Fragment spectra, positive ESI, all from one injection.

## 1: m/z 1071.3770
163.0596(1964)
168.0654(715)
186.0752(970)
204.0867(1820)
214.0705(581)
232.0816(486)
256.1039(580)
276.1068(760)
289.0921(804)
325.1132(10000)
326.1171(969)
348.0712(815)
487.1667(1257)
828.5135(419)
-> Tentative composition C40H67N2O31+. tR 1.2 min.
Peaks: 163.0596: C6H11O5+; 168.0654: C8H10NO3+; 186.0752: C8H12NO4+; 204.0867: C8H14NO5+; 214.0705: C9H12NO5+; 232.0816: C9H14NO6+; 256.1039: C8H18NO8+; 276.1068: C11H18NO7+; 289.0921: C12H17O8+; 325.1132: C12H21O10+; 348.0712: C16H14NO8+
Ranked candidates for C40H66N2O31 [M+H]+: 10% CC(=O)NC1C(OCC2OC(O)C(NC(C)=O)C(OC3OC(CO)C(O)C(OC4OC(CO)C(O)C(OC5OC(C(=O)O)C(O)C(O)C5O)C4O)C3OC3OC(C)C(O)C(O)C3O)C2O)OC(CO)C(O)C1O; 90% none of these

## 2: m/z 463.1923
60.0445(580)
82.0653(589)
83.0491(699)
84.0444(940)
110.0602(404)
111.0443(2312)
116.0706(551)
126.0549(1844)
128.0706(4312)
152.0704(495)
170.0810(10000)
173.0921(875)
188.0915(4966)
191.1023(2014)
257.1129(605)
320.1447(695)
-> Tentative composition C19H31N2O11+. tR 1.2 min.
Peaks: 60.0445: C2H6NO+; 82.0653: C5H8N+; 83.0491: C5H7O+; 84.0444: C4H6NO+; 110.0602: C6H8NO+; 111.0443: C6H7O2+; 116.0706: C5H10NO2+; 126.0549: C6H8NO2+; 128.0706: C6H10NO2+; 152.0704: C8H10NO2+; 170.0810: C8H12NO3+; 173.0921: C7H13N2O3+; 188.0915: C8H14NO4+; 191.1023: C7H15N2O4+; 257.1129: C11H17N2O5+

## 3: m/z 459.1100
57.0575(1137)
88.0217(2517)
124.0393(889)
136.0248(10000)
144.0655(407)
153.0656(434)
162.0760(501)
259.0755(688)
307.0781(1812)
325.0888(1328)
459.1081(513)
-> Formula candidates: C15H27N2O10S2+ (score 0.35, explains 100%). tR 1.2 min.

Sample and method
Source given for the study: Cyanobacteria
Mass spectrometer: Q Exactive
Preparation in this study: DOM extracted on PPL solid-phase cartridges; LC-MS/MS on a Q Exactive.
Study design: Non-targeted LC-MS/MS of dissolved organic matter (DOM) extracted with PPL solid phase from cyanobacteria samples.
Material: dissolved organic matter PPL extract
Extract: PPL solid phase extraction
Dataset: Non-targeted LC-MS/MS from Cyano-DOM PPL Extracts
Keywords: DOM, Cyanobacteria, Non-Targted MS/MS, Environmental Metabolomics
